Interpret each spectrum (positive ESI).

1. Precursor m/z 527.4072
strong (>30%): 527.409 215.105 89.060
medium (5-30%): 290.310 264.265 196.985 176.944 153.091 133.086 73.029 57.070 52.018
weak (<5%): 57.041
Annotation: Small ions: 89.060 C4H9O2+, 73.029 C3H5O2+, 57.070 C4H9+, 52.018 C3H2N+. Often a marker: 89.060 (polyethylene glycol unit); isomers are possible. Observed at 6.5 min.

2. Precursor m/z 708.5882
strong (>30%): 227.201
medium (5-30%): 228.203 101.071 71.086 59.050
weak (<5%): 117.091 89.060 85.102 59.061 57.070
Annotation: Small ions: 101.071 C4H9N2O+, 71.086 C5H11+, 59.050 C3H7O+. Observed at 6.6 min.

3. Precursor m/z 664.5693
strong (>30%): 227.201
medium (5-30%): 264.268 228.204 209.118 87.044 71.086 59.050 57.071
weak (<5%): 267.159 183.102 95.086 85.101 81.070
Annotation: Candidate ion formulas, none certain: C44H74NO3+ (88% of fragment height). Small ions: 87.044 C4H7O2+, 71.086 C5H11+, 59.050 C3H7O+, 57.071 C4H9+. Observed at 6.6 min.

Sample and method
Source: Homo sapiens
Mass spectrometer: Q Exactive
Study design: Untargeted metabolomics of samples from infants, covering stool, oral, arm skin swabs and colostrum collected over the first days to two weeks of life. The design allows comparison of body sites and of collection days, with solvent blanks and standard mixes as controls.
Sample: material: feces; extract: ethanol-water (9:1); time: day 0; method: C18 reverse phase, positive ESI, Q Exactive
Repository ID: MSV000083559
